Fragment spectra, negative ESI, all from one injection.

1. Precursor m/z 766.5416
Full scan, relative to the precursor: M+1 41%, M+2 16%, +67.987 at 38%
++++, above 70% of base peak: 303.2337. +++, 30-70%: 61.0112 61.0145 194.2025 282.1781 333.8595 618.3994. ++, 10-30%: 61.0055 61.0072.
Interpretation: Tentative composition C43H77NO8P-. This scan alone may not settle the call. Retention 16.9 min.

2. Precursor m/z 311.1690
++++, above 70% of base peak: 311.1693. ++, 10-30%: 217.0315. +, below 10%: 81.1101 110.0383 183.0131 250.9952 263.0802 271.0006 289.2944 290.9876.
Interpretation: Tentative composition C17H27O3S-. This spectrum alone may not be enough to confirm it. Retention 18.2 min.

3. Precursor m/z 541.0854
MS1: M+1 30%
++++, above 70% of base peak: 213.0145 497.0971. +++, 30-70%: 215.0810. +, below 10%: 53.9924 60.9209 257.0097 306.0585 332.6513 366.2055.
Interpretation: Ranked ion formulas (unconfirmed): C30H16F3N2O3S- (80% of fragment height). Losses from the precursor: CO2 to 497.0971. Retention 18.1 min.

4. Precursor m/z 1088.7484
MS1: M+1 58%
++++, above 70% of base peak: 143.1186 [C7H15N2O-] 197.1289 [C8H15N5O-•]. +++, 30-70%: 101.0710 113.8387 134.9384 155.0821 [C5H9N5O-•] 173.1507 186.1240 256.2048 [C13H26N3O2-] 282.1815 [C10H20N9O-] 431.9554 459.5600 700.1624 893.6093 [C45H81N8O10-].
Interpretation: Tentative composition C55H98N11O11-. This scan alone may not settle the call. Confidence 0.69. Retention 17.3 min.
Ranked candidates for C55H99N11O11 [M-H]-: CCC1NC(=O)CN(C)C(=O)C(C(C)C)N(C)C(=O)C(CC(C)C)N(C)C(=O)C(CC(C)C)N(C)C(=O)C(C)NC(=O)C(C)NC(=O)C(CC(C)C)N(C)C(=O)C(C(C)C)NC(=O)C(CC(C)C)N(C)C(=O)CN(C)C1=O (18%); none of these (82%)

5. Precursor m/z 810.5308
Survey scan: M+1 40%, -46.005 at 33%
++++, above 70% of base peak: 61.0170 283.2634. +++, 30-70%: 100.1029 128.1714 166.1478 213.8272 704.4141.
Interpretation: Tentative composition C44H77NO10P-. This scan alone may not settle the call. Much of the strong signal is not assigned to this ion. Retention 17.1 min.

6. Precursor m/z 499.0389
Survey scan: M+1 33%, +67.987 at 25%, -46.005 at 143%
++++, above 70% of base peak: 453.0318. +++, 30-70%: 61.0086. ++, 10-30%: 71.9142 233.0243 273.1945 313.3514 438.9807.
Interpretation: Ranked ion formulas (unconfirmed): C19H15O16- (66% of fragment height). Retention 17.0 min.

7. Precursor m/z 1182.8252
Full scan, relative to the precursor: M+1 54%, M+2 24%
++++, above 70% of base peak: 151.1989 197.1296 [C10H17N2O2-] 353.0455 415.3400 434.2962 [C28H38N2O2-•] 570.8957 845.3504 885.8281.
Interpretation: Tentative composition C62H108N11O11-. This ion alone may not settle the call. Confidence 0.82. Retention 16.8 min.

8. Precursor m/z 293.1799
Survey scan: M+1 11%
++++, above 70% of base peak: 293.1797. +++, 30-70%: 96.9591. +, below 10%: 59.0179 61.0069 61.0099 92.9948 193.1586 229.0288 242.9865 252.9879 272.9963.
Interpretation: Ion C14H29O4S-, likely [M-H]- of C14H30O4S; structure open. Retention 17.6 min.

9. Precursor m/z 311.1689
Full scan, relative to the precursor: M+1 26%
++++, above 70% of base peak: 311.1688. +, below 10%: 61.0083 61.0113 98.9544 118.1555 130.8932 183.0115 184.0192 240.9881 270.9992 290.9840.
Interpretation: Composition C17H27O3S-; not identified further. Retention 16.9 min.

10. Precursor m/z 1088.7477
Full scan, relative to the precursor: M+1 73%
++++, above 70% of base peak: 197.1295 [C10H17N2O2-]. +++, 30-70%: 101.0709 143.1182 155.0823 [C7H11N2O2-] 256.2032 [C13H26N3O2-] 893.6150 1088.7574 [C55H98N11O11- precursor]. ++, 10-30%: 807.4769 [C37H63N10O10-] 849.5686.
Interpretation: Tentative composition C55H98N11O11-. This scan alone may not settle the call. Confidence 0.69. Retention 17.6 min.
Ranked candidates for C55H99N11O11 [M-H]-: CCC1NC(=O)CN(C)C(=O)C(C(C)C)N(C)C(=O)C(CC(C)C)N(C)C(=O)C(CC(C)C)N(C)C(=O)C(C)NC(=O)C(C)NC(=O)C(CC(C)C)N(C)C(=O)C(C(C)C)NC(=O)C(CC(C)C)N(C)C(=O)CN(C)C1=O (18%); none of these (82%)

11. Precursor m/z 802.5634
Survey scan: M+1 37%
++++, above 70% of base peak: 217.2108. +++, 30-70%: 83.0114 242.2634 255.2362 279.2338 [C18H31O2-] 417.4493 [C30H57-].
Interpretation: A weak lead: PC 34:2, C42H80NO8P, [M+HCOO]-. This scan alone may not settle the call. Confidence 0.52. Retention 16.9 min.

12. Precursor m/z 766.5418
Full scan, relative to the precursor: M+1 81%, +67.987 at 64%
++++, above 70% of base peak: 61.0137 283.2650 [C18H35O2-] 303.2331 [C20H31O2-]. +++, 30-70%: 114.1064 132.9860 182.0501 209.7646 379.1379 709.2339.
Interpretation: Ion C43H77NO8P-, likely [M-H]- of C43H78NO8P; structure open. This scan alone may not settle the call. Confidence 0.72. Retention 17.3 min.

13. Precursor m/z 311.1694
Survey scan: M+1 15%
++++, above 70% of base peak: 311.1692 [C17H27O3S- precursor]. +, below 10%: 61.0095 98.9550 162.1420 182.0241 183.0119 [C8H7O3S-] 184.0203 [C8H8O3S-•] 290.9852 302.1919.
Interpretation: [M-H]- of C17H28O3S; a weak lead is 4-undecan-3-ylbenzenesulfonic acid, CCCCCCCCC(CC)c1ccc(S(=O)(=O)O)cc1 or something close to it. Confidence 0.50. Retention 17.5 min.
Ranked candidates for C17H28O3S [M-H]-: C11-LAS, CCCCCCC(CCCC)c1ccc(S(=O)(=O)O)cc1 (7%); 4-undecan-2-ylbenzenesulfonic acid, CCCCCCCCCC(C)c1ccc(S(=O)(=O)O)cc1 (6%); 4-undecan-3-ylbenzenesulfonic acid, CCCCCCCCC(CC)c1ccc(S(=O)(=O)O)cc1 (6%); none of these (81%)

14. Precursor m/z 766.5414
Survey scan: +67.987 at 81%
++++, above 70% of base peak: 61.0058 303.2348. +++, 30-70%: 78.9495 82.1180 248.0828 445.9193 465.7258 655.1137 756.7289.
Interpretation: Tentative composition C43H77NO8P-. This scan alone may not settle the call. Much of the strong signal is not assigned to this ion. Retention 17.5 min.

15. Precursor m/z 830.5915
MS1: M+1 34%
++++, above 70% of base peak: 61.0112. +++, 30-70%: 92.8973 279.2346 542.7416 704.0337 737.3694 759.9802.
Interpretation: Tentative composition C45H85NO10P-. Much of the strong signal is not assigned to this ion. Retention 16.8 min.

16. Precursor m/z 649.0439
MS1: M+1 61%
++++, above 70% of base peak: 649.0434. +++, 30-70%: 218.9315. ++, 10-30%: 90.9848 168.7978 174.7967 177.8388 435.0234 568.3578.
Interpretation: Reads as inorganic or metal-containing ion. Confidence 0.65. Retention 18.4 min.

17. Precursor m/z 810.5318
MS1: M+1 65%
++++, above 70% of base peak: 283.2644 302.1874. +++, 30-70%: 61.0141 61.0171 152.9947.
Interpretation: Tentative composition C44H77NO10P-. This scan alone may not settle the call. Retention 17.5 min.

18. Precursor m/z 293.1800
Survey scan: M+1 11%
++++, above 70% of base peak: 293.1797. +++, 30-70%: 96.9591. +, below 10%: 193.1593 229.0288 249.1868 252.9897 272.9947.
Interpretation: Ion C14H29O4S-, likely [M-H]- of C14H30O4S; structure open. Retention 17.3 min.

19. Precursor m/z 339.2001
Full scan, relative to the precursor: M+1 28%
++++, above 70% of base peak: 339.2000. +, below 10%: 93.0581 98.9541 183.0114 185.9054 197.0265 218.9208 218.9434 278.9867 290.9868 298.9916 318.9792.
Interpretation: Ion C19H31O3S-, likely [M-H]- of C19H32O3S; structure open. Retention 17.3 min.

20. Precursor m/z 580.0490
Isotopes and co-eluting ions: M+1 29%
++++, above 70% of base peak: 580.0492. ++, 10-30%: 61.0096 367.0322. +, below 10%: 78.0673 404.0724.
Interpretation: Reads as inorganic or metal-containing ion. This scan alone may not settle the call. Confidence 0.78. Retention 17.8 min.

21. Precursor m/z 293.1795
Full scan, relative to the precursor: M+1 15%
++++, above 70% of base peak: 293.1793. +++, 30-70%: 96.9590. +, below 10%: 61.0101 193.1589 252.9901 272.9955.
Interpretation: Ion C14H29O4S-, likely [M-H]- of C14H30O4S; structure open. Retention 17.1 min.

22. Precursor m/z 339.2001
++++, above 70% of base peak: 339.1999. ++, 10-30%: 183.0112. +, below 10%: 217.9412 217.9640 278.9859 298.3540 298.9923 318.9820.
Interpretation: Ion C19H31O3S-, likely [M-H]- of C19H32O3S; structure open. Retention 17.0 min.

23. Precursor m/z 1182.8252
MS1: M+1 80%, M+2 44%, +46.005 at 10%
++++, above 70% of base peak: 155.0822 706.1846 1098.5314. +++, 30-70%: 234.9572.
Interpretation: Tentative composition C62H108N11O11-. This ion alone may not settle the call. Much of the strong signal is not assigned to this ion. Retention 18.5 min.

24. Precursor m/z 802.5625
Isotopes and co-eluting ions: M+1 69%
++++, above 70% of base peak: 61.0178 279.2338 [C18H31O2-] 302.2357 [C16H32NO4-]. +++, 30-70%: 91.0053 101.8578 255.2292 317.8015 382.4522.
Interpretation: A weak lead: PC 34:2, C42H80NO8P, [M+HCOO]-. Confidence 0.56. Retention 17.3 min.

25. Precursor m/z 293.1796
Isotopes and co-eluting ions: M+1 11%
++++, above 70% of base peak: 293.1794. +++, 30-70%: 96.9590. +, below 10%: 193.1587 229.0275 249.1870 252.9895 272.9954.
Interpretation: Ion C14H29O4S-, likely [M-H]- of C14H30O4S; structure open. Retention 17.5 min.

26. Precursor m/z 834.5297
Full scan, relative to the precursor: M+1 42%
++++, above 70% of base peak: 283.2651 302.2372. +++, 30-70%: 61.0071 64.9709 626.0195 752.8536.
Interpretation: A weak lead: PS 40:6, C46H78NO10P, [M-H]-. Retention 17.0 min.

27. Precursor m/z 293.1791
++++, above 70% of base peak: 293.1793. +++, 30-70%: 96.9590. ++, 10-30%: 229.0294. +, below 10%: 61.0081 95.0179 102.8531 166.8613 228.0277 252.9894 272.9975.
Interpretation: Ion C14H29O4S-, likely [M-H]- of C14H30O4S; structure open. Retention 18.3 min.

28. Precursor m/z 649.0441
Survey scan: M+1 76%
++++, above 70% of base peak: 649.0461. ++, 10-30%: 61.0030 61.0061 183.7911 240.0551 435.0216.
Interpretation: Reads as inorganic or metal-containing ion. This scan alone may not settle the call. Confidence 0.78. Retention 18.2 min.

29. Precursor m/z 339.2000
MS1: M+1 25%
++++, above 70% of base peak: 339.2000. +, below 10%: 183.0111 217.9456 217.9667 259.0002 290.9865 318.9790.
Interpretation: Tentative composition C19H31O3S-. This scan alone may not settle the call. Retention 17.5 min.

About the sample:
Source: Mus musculus
Instrument: Thermo Q Exactive HF-X Orbitrap
Genotype: wild type
Method: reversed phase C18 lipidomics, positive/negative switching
Material: liver
Extract: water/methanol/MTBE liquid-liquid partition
Strain: C57BL/6J
Run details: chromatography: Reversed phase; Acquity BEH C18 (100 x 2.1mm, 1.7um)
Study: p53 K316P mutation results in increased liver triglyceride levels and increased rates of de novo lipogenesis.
